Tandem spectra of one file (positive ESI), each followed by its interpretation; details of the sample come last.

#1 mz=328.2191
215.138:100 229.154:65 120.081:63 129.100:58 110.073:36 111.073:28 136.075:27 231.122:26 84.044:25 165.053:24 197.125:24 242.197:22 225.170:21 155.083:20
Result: By mass alone: 120.081 C8H10N+, 84.044 C4H6NO+. Commonly read as 120.081 (phenylalanine immonium), 84.044 (glutamate or glutamine fragment), though other structures fit. Observed at 3.0 min.

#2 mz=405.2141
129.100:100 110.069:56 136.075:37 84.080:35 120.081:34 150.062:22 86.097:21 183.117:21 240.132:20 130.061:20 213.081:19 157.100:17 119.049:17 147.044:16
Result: By mass alone: 157.100 C12H13+, 136.075 C8H10NO+, 120.081 C8H10N+, 86.097 C5H12N+, 84.080 C5H10N+. Commonly read as 136.075 (tyrosine immonium), 120.081 (phenylalanine immonium), 86.097 (leucine or isoleucine immonium), though other structures fit. Observed at 3.1 min.

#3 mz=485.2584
243.134:100[C11H19N2O4+] 197.129:49 132.101:25[C6H14NO2+] 229.155:13[C14H19N3+•] 244.138:12 201.124:11[C12H15N3+•] 215.138:10[C10H19N2O3+] 229.121:9[C15H17O2+] 357.174:9[C15H25N4O6+] 225.123:8[C11H17N2O3+] 136.077:8 183.111:8[C9H15N2O2+] 110.072:7 260.197:7
Result: Tentative composition C22H37N4O8+. A better scan would help confirm this. Estimated probability 0.75. Observed at 3.2 min.

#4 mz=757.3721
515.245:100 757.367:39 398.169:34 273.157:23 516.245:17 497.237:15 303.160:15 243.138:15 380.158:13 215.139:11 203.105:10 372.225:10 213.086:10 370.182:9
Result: Unassigned. Observed at 3.2 min.

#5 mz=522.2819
260.105:100[C18H14NO+] 229.154:80[C14H22NaO+] 263.138:59[C17H20NaO+] 242.145:44 345.196:44 243.133:43[C14H20NaO2+] 197.129:41 215.136:40 263.102:39[C16H16NaO2+] 522.286:36 143.116:36 120.078:34[C6H11NNa+] 157.138:30 203.085:30[C16H11+]
Result: Tentative composition C29H41NNaO6+. The call may need more than this one scan. Estimated probability 0.71. Observed at 3.4 min.

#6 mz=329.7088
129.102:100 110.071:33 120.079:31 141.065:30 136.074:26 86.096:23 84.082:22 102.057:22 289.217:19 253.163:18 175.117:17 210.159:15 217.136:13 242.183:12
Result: By mass alone: 129.102 C6H13N2O+, 86.096 C5H12N+. Commonly read as 86.096 (leucine or isoleucine immonium), though other structures fit. Observed at 3.5 min.

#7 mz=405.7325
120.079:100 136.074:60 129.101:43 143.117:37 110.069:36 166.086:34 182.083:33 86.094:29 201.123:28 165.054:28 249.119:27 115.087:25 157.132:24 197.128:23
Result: By mass alone: 120.079 C8H10N+. Commonly read as 120.079 (phenylalanine immonium), though other structures fit. Observed at 3.6 min.

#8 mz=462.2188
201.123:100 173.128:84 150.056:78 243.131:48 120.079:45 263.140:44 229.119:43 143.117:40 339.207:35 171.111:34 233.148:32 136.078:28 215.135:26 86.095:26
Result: By mass alone: 86.095 C5H12N+. Commonly read as 86.095 (leucine or isoleucine immonium), though other structures fit. Observed at 3.6 min.

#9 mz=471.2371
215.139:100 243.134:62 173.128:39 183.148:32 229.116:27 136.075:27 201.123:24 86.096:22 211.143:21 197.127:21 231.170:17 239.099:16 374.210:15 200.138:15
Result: By mass alone: 136.075 C8H10NO+, 86.096 C5H12N+. Commonly read as 136.075 (tyrosine immonium), 86.096 (leucine or isoleucine immonium), though other structures fit. Observed at 3.7 min.

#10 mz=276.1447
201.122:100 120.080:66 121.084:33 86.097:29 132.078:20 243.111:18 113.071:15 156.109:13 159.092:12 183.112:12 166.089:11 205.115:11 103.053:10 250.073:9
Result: By mass alone: 120.080 C8H10N+, 113.071 C5H9N2O+, 103.053 C8H7+. Commonly read as 120.080 (phenylalanine immonium), though other structures fit. Observed at 3.7 min.

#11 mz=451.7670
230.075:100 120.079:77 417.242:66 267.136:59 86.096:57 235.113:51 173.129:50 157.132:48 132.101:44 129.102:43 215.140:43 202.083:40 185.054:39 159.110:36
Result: By mass alone: 129.102 C6H13N2O+, 120.079 C8H10N+, 86.096 C5H12N+. Commonly read as 120.079 (phenylalanine immonium), 86.096 (leucine or isoleucine immonium), though other structures fit. Observed at 3.7 min.

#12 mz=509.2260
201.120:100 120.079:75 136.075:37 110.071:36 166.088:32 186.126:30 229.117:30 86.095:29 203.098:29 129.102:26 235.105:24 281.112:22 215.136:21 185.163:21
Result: By mass alone: 129.102 C6H13N2O+, 86.095 C5H12N+. Commonly read as 86.095 (leucine or isoleucine immonium), though other structures fit. Observed at 3.8 min.

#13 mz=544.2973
316.184:100[C14H26N3O5+] 201.124:77[C12H15N3+•] 157.097:62[C7H13N2O2+] 235.110:55[C17H15O+] 185.092:50 120.080:48[C8H10N+] 110.071:39[C5H8N3+] 86.094:38 215.136:38 136.074:36[C8H10NO+] 141.099:35 399.236:35 229.152:30[C11H21N2O3+] 230.078:29
Result: Tentative composition C24H42N5O9+. A better scan would help confirm this. Estimated probability 0.76. Observed at 3.8 min.

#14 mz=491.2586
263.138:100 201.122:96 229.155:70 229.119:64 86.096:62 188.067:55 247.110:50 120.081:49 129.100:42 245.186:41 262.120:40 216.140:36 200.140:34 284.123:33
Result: By mass alone: 120.081 C8H10N+, 86.096 C5H12N+. Commonly read as 120.081 (phenylalanine immonium), 86.096 (leucine or isoleucine immonium), though other structures fit. Observed at 3.8 min.

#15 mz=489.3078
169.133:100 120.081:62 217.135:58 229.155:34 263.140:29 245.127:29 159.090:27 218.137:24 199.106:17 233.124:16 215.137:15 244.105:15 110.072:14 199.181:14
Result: By mass alone: 169.133 C9H17N2O+, 159.090 C10H11N2+. Commonly read as 159.090 (tryptophan immonium), though other structures fit. Observed at 4.3 min.

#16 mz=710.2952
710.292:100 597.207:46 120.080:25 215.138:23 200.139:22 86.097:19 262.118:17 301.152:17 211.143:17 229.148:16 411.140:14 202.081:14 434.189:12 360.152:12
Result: By mass alone: 120.080 C8H10N+, 86.097 C5H12N+. Commonly read as 120.080 (phenylalanine immonium), 86.097 (leucine or isoleucine immonium), though other structures fit. Observed at 4.4 min.

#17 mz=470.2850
184.073:100 104.103:17 185.073:14 125.000:14[C2H6O4P+] 258.113:10 155.011:8 186.130:7 372.113:7 86.096:6[C5H12N+] 109.102:6 190.965:6 449.903:5 173.019:5[C3H10O6P+] 243.022:5
Result: Tentative composition C21H45NO8P+. Estimated probability 0.58. Observed at 6.1 min.

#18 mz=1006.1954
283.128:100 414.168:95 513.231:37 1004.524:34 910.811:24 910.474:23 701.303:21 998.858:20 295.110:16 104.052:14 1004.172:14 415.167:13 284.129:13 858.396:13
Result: No annotation. Observed at 6.4 min.

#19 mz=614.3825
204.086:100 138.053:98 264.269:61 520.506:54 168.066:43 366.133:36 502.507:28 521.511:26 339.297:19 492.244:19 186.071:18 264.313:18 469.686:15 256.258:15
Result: Not annotated. Observed at 6.7 min.

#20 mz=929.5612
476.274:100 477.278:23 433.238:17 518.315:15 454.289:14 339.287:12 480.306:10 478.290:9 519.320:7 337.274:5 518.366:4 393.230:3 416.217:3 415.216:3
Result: Tentatively the lipid LPE 16:0 (C21H44NO7P, [2M+Na]+). This ion alone may not settle the call. Estimated probability 0.56. Observed at 6.7 min.

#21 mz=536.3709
184.075:100 339.287:20[C21H39O3+] 459.228:16 124.995:13 477.227:11 320.288:11 184.114:11 86.098:10 269.029:10 264.273:10 237.079:9 235.139:9 393.994:8 478.877:8
Result: Tentatively the lipid LPC 19:1 (C27H54NO7P, [M+H]+). Estimated probability 0.69. Observed at 7.1 min.

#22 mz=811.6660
184.072:100 207.999:16[C5H7NO6P+] 628.554:11 339.288:10[C21H39O3+] 627.527:9 605.544:8 337.274:7 629.543:6 751.524:5 264.263:5 185.076:5 146.985:5 630.617:4[C42H80NO2+] 204.090:4
Result: Probably SM 42:3;O2, C47H91N2O6P, as [M+H]+. Estimated probability 0.82. Observed at 7.8 min.

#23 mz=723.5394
184.074:100 540.476:22[C36H62NO2+] 664.458:18 185.075:11 541.474:10[C40H61+] 146.984:10[C4H4O4P+] 721.594:8 551.507:8 123.112:7 277.212:7 540.423:7 383.315:7 630.863:7 471.506:7
Result: C41H76N2O6P+; most likely C41H75N2O6P as [M+H]+. No structure assigned. Estimated probability 0.75. Observed at 7.8 min.

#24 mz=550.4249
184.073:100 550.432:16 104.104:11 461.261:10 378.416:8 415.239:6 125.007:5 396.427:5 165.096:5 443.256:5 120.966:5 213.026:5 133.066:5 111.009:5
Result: C29H61NO6P+; most likely C29H60NO6P as [M+H]+. No structure assigned. A better scan would help confirm this. Estimated probability 0.77. Observed at 8.1 min.
Chance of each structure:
- CCCCCCCCCCCCCCCCCCOCC1(COP(=O)([O-])OCC[N+](C)(C)C)CCCO1 as [M+H]+: 0.31
- 2-acetyloxydocosyl 2-(trimethylazaniumyl)ethyl phosphate, CCCCCCCCCCCCCCCCCCCCC(COP(=O)([O-])OCC[N+](C)(C)C)OC(C)=O as [M+H]+: 0.04
- CCCCCCCCCCCCCCCCCCOCC1(COP(=O)(O)OCC[N+](C)(C)C)CCCO1 as [M]+: 0.03
- other: 0.62

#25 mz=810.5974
184.073:100 627.529:13[C41H71O4+] 207.996:12 810.603:11[C46H85NO8P+ precursor] 751.522:6[C43H76O8P+] 185.081:4 339.293:4 146.984:4[C4H4O4P+] 606.555:4 752.520:4 605.555:4 389.301:3 652.457:3 86.096:3
Result: C46H85NO8P+; most likely C46H84NO8P as [M+H]+. No structure assigned. Likely class: Glycerophospholipids. Estimated probability 0.99. Observed at 8.5 min.

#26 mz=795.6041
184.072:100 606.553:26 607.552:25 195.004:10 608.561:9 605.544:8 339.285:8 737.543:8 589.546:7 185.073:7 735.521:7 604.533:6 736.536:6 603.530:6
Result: Tentatively the lipid PC O-38:5 (C46H84NO7P, [M+H]+). What was isolated is the M+1 isotope of that ion. Estimated probability 0.52. Observed at 8.6 min.

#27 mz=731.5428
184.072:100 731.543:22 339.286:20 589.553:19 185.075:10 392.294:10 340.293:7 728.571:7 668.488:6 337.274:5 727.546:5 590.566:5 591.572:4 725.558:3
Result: Tentative composition C40H77NO8P+. What was isolated is the M+1 isotope of that ion. Estimated probability 0.50. Observed at 8.9 min.

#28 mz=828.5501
184.073:100 828.549:40[C46H80NNaO8P+ precursor] 645.484:40 769.482:27 770.480:18[C43H72NaO8P+•] 646.492:16 146.981:11[C2H5NaO4P+] 185.075:7 305.979:6 647.494:5 771.486:4 184.119:3 826.659:3 825.482:3
Result: Tentative composition C46H80NNaO8P+. Likely class: Glycerophospholipids. Estimated probability 0.89. Observed at 8.9 min.

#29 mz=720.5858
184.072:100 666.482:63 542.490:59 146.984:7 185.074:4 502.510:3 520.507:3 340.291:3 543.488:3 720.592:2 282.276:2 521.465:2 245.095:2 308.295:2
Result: Composition C40H83NO7P+; not identified further. A better scan would help confirm this. Observed at 8.9 min.

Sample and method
Source: Homo sapiens
Instrument: maXis
Preparation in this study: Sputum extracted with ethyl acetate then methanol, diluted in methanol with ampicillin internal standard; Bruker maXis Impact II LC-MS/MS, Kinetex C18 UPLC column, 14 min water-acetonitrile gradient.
Extract: ethyl acetate and methanol
Clinical group: cystic fibrosis
Material: sputum
Method: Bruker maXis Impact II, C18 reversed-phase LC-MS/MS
Dataset: Longitudinal CF Sputum Samples
Accession: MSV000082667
